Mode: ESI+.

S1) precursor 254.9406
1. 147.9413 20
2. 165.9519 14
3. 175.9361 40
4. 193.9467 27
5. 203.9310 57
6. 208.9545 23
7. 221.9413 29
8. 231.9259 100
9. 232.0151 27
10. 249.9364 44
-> Likely inorganic or metal-containing ion. (p = 0.80). Retention time: 0.5 min.

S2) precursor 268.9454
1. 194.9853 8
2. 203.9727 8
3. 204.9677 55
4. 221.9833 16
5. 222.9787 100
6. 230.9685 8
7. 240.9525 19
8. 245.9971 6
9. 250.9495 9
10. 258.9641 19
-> Likely inorganic or metal-containing ion. (p = 0.80). Retention time: 0.6 min.

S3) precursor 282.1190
1. 85.0289 27 C4H5O2+ (C7H11N5O2 lost)
2. 116.0714 10 C5H10NO2+ (C6H6N4O2 lost)
3. 120.0657 27 C4H10NO3+ (C7H6N4O lost)
4. 150.0774 100 C6H8N5+ (C5H8O4 lost)
5. 162.0768 11
6. 209.9368 20
7. 235.9165 18
8. 236.1121 22
9. 241.0152 15
10. 282.1188 32 C11H16N5O4+ (precursor)
-> Best ion formula, uncertain: C11H16N5O4+. (p = 0.84). Retention time: 0.7 min.

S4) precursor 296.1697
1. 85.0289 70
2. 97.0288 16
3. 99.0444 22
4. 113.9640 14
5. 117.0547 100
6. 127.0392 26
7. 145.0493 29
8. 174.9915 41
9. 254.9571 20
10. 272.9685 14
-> Low-mass fragments fit 117.0547 C5H9O3+, 99.0444 C5H7O2+, 97.0288 C5H5O2+, 85.0289 C4H5O2+. Formula: undetermined. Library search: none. Retention time: 0.9 min.

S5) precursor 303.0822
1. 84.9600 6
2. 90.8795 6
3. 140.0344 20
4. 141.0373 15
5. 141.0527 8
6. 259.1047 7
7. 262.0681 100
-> Low-mass fragments fit 140.0344 C6H6NO3+. Tentative formulas, best first: C11H15N2O8+ 0.25. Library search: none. Retention time: 1.0 min.

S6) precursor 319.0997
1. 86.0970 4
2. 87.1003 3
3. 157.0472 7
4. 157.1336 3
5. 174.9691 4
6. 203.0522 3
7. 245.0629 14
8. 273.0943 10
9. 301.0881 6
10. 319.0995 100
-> Losses from the precursor: CH2O2 to 273.0943, C6H10O5 to 157.0472. Low-mass fragments fit 86.0970 C5H12N+. Often a marker: 86.0970 (leucine or isoleucine immonium); isomers are possible. Formula: undetermined. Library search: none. Retention time: 1.0 min.

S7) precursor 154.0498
1. 111.0317 21 C5H5NO2+•
2. 126.0550 100 C6H8NO2+ (CO lost)
3. 154.0497 76 C7H8NO3+ (precursor)
-> Likely formula C7H7NO3 ([M+H]+, ion C7H8NO3+). (p = 0.90). Retention time: 1.2 min.
Chance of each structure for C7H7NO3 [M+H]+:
  0.09 2-amino-5-methoxycyclohexa-2,5-diene-1,4-dione, COC1=CC(=O)C(N)=CC1=O
  0.09 2-amino-6-methoxycyclohexa-2,5-diene-1,4-dione, COC1=CC(=O)C=C(N)C1=O
  0.06 4-amino-5-methoxycyclohexa-3,5-diene-1,2-dione, COC1=CC(=O)C(=O)C=C1N
  0.76 something else

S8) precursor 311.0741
1. 127.0384 3 C6H7O3+ (C6H9NaO5 lost)
2. 137.0596 4 C8H9O2+ (C4H7NaO6 lost)
3. 149.0207 23 C6H6NaO3+ (C6H10O5 lost)
4. 164.9202 10
5. 185.0417 11 C6H10NaO5+ (C6H6O3 lost)
6. 311.0731 100 C12H16NaO8+ (precursor)
-> Likely formula C12H16O8 ([M+Na]+, ion C12H16NaO8+). (p = 0.86). Retention time: 1.2 min.

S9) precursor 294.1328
1. 87.0445 24 C4H7O2+
2. 102.0553 17 C4H8NO2+ (C11H12O3 lost)
3. 132.1017 10 C6H14NO2+ (C9H6O3 lost)
4. 158.0598 11 C10H8NO+ (C5H12O4 lost)
5. 162.0759 18 C6H12NO4+ (C9H8O lost)
6. 174.1122 10 C8H16NO3+ (C7H4O2 lost)
7. 190.0859 20 C11H12NO2+ (C4H8O3 lost)
8. 208.0966 54 C11H14NO3+ (C4H6O2 lost)
9. 248.1469 49
10. 294.1333 100 C15H20NO5+ (precursor)
-> Best ion formula, uncertain: C15H20NO5+. A better scan would help confirm this. (p = 0.61). Retention time: 1.2 min.

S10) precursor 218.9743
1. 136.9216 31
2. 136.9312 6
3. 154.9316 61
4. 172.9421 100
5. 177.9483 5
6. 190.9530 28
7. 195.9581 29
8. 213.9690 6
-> Likely inorganic or metal-containing ion. (p = 0.80). Retention time: 1.2 min.

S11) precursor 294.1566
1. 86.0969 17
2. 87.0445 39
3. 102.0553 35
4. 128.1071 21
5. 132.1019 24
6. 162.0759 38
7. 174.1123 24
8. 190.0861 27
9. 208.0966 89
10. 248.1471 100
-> Low-mass fragments fit 174.1123 C8H16NO3+, 132.1019 C6H14NO2+, 128.1071 C7H14NO+, 102.0553 C4H8NO2+, 87.0445 C4H7O2+, 86.0969 C5H12N+. Often a marker: 86.0969 (leucine or isoleucine immonium); isomers are possible. Formula: undetermined. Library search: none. Retention time: 1.2 min.

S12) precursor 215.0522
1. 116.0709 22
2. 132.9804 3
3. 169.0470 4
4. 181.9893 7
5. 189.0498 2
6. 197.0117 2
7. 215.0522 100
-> Losses from the precursor: CH2O2 to 169.0470. Formula: undetermined. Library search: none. Retention time: 1.3 min.

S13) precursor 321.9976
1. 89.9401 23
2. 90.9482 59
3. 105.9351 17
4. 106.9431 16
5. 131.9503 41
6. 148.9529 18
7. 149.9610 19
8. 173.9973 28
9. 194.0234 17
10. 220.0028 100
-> Probably not a sample metabolite as such: iron adduct ion, FeC9H14O9+. (p = 0.89). Retention time: 1.3 min.

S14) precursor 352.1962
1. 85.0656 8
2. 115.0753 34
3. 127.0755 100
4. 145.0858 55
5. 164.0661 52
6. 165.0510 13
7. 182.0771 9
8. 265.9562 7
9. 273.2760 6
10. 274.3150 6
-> Low-mass fragments fit 145.0858 C7H13O3+, 127.0755 C7H11O2+, 115.0753 C6H11O2+. Formula: undetermined. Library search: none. Retention time: 1.3 min.

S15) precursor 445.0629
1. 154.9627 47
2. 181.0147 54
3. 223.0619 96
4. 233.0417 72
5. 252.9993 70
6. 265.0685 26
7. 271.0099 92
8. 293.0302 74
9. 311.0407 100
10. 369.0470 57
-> Formula: undetermined. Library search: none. Retention time: 1.4 min.

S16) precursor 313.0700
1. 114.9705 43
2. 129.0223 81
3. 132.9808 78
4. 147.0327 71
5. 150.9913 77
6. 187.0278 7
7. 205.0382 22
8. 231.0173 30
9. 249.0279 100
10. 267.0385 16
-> Probably not a sample metabolite as such: calcium adduct ion, CaC11H17N2O6+. (p = 0.66). Retention time: 1.4 min.

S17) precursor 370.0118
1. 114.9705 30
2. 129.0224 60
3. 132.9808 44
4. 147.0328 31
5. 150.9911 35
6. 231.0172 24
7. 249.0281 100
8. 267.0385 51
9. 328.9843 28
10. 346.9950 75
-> Probably not a sample metabolite as such: calcium adduct ion, CaC9H16NO10S+. (p = 0.51). Retention time: 1.4 min.

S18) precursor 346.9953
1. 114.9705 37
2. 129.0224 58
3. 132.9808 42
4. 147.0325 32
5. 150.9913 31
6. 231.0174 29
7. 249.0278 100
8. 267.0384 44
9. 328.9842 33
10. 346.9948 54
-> Probably not a sample metabolite as such: calcium adduct ion, CaC7H15O11S+. (p = 0.52). Retention time: 1.4 min.

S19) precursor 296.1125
1. 81.0702 4 C6H9+
2. 99.0805 2 C6H11O+ (C8H7NO5 lost)
3. 190.0860 1 C11H12NO2+ (C3H6O4 lost)
4. 216.1013 2 C13H14NO2+ (CH4O4 lost)
5. 234.1118 14 C13H16NO3+ (CH2O3 lost)
6. 246.0761 3 C13H12NO4+ (CH6O2 lost)
7. 248.0910 7 C13H14NO4+ (CH4O2 lost)
8. 266.1019 21 C13H16NO5+ (CH2O lost)
9. 278.1024 9 C14H16NO5+ (H2O lost)
10. 296.1125 100 C14H18NO6+ (precursor)
-> Likely formula C14H17NO6 ([M+H]+, ion C14H18NO6+). (p = 0.72). Retention time: 1.5 min.

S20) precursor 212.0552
1. 88.9529 5
2. 113.9639 17
3. 128.9508 20
4. 138.0549 22 C7H8NO2+ (C2H2O3 lost)
5. 146.9610 4
6. 166.0497 100 C8H8NO3+ (CH2O2 lost)
7. 184.0602 12 C8H10NO4+ (CO lost)
8. 212.0551 64 C9H10NO5+ (precursor)
-> Best ion formula, uncertain: C9H10NO5+. The call may need more than this one scan. (p = 0.84). Retention time: 1.5 min.
Chance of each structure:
  0.29 Betalamic acid, O=CC=C1C=C(C(=O)O)NC(C(=O)O)C1 as [M+H]+
  0.15 O=C(O)C(=O)C=CC1=CNC(C(=O)O)C1 as [M+H]+
  0.05 5-(L-alanin-3-yl)-2-hydroxy-cis,cis-muconate 6-semialdehyde, NC(CC(C=O)=CC=C(O)C(=O)O)C(=O)O as [M+H-H2O]+
  0.51 something else

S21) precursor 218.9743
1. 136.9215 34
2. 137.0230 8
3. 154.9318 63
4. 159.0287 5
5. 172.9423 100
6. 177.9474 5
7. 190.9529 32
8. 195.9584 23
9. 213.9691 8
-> Likely inorganic or metal-containing ion. (p = 0.80). Retention time: 1.7 min.

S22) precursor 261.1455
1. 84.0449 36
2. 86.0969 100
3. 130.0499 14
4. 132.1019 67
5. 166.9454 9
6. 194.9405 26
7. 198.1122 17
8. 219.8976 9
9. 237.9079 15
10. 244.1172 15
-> Low-mass fragments fit 132.1019 C6H14NO2+, 130.0499 C5H8NO3+, 86.0969 C5H12N+, 84.0449 C4H6NO+. Often a marker: 86.0969 (leucine or isoleucine immonium), 84.0449 (glutamate or glutamine fragment); isomers are possible. Formula: undetermined. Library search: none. Retention time: 2.4 min.

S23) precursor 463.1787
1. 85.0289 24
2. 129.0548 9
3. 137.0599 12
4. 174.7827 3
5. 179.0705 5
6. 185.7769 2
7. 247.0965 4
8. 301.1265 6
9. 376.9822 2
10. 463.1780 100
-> Losses from the precursor: C6H10O5 to 301.1265. Low-mass fragments fit 137.0599 C8H9O2+, 129.0548 C6H9O3+, 85.0289 C4H5O2+. Tentative formulas, best first: C18H32NaO12+ 0.38; C24H31O7S+ 0.09. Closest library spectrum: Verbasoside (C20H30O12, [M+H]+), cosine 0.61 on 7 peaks; too weak to name it. Retention time: 2.5 min.

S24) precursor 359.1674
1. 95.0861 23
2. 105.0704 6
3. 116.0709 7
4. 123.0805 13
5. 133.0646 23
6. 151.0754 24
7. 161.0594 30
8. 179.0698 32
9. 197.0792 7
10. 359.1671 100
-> Low-mass fragments fit 151.0754 C9H11O2+, 133.0646 C9H9O+, 123.0805 C8H11O+, 116.0709 C5H10NO2+, 105.0704 C8H9+, 95.0861 C7H11+. Formula: undetermined. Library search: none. Retention time: 2.5 min.

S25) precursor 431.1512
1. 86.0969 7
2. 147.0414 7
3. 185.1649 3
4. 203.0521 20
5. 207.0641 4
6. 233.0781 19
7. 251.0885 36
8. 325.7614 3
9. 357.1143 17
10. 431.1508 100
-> Losses from the precursor: C6H12O6 to 251.0885. Low-mass fragments fit 86.0969 C5H12N+. Often a marker: 86.0969 (leucine or isoleucine immonium); isomers are possible. Formula: undetermined. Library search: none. Retention time: 2.5 min.

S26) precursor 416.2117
1. 85.0289 100 C4H5O2+
2. 91.0392 6 C3H7O3+
3. 97.0287 27 C5H5O2+
4. 99.0446 3
5. 109.0287 12 C6H5O2+
6. 127.0390 38 C6H7O3+
7. 145.0494 64 C6H9O4+
8. 163.0600 11 C6H11O5+
-> Tentatively CCCCOC1OC(CO)C(OC2OC(CO)C(O)C(O)C2O)C(O)C1O or a related isomer (C16H30O11, [M+NH4]+). (p = 0.52). Retention time: 2.5 min.
Chance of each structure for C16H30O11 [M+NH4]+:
  0.34 CCCCOC1OC(CO)C(OC2OC(CO)C(O)C(O)C2O)C(O)C1O
  0.66 something else

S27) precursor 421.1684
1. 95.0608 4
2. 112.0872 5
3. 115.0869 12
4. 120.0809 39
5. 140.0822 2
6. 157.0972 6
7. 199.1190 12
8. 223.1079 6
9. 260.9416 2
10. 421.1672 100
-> Low-mass fragments fit 157.0972 C7H13N2O2+, 140.0822 C6H10N3O+, 120.0809 C8H10N+, 115.0869 C5H11N2O+, 112.0872 C5H10N3+, 95.0608 C5H7N2+. Often a marker: 120.0809 (phenylalanine immonium); isomers are possible. Formula: undetermined. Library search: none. Retention time: 2.5 min.

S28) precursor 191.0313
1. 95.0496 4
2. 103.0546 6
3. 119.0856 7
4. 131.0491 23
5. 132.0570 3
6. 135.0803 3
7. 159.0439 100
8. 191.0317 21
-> The ion is C8H8NaO4+. Another ion of the same compound would help confirm this. Some main peaks are unassigned, so the spectrum may be mixed. Retention time: 2.6 min.

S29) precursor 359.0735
1. 165.0886 7
2. 191.0313 100 C8H8NaO4+ (C8H8O4 lost)
3. 323.1096 8
-> [2M+Na]+ of C8H8O4; best candidate, uncertain: 2,6-Dimethoxyquinone, COC1=CC(=O)C=C(OC)C1=O. Another ion of the same compound would help confirm this. (p = 0.60). Retention time: 2.7 min.

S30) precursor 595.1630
1. 191.0314 14 C8H8NaO4+
2. 215.0310 15 C10H8NaO4+
3. 427.1206 100 C17H24NaO11+ (C8H8O4 lost)
-> Likely formula C25H32O15 ([M+Na]+, ion C25H32NaO15+). (p = 0.79). Retention time: 2.7 min.

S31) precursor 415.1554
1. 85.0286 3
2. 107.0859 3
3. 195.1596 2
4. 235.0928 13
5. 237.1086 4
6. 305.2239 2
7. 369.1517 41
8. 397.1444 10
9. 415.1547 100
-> Losses from the precursor: CH2O2 to 369.1517, C6H12O6 to 235.0928. Low-mass fragments fit 107.0859 C8H11+, 85.0286 C4H5O2+. Formula: undetermined. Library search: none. Retention time: 2.7 min.

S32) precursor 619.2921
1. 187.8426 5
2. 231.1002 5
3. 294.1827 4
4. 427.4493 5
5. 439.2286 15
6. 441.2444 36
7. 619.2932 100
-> The ion is C27H48NaO14+. A better scan would help confirm this. Retention time: 2.9 min.

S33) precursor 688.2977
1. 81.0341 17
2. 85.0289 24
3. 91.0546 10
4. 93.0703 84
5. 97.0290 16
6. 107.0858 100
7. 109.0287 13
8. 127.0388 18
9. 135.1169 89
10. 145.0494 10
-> Low-mass fragments fit 145.0494 C6H9O4+, 135.1169 C10H15+, 127.0388 C6H7O3+, 109.0287 C6H5O2+, 107.0858 C8H11+, 97.0290 C5H5O2+, 93.0703 C7H9+, 91.0546 C7H7+, 85.0289 C4H5O2+. Formula: undetermined. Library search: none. Retention time: 2.9 min.

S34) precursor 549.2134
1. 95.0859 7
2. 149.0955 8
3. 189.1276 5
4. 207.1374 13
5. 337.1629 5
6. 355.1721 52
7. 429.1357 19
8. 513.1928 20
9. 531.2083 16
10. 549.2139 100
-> Losses from the precursor: 2 H2O to 513.1928. Low-mass fragments fit 95.0859 C7H11+. Formula: undetermined. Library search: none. Retention time: 3.0 min.

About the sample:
Organism or sample type: Stachytarpheta cayennensis
Mass spectrometer: Q Exactive
Latitude and longitude as deposited: 21.59 N, 157.96 W
Extract: methanol-water (4:1)
Method: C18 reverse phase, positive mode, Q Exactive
Material: plant
Data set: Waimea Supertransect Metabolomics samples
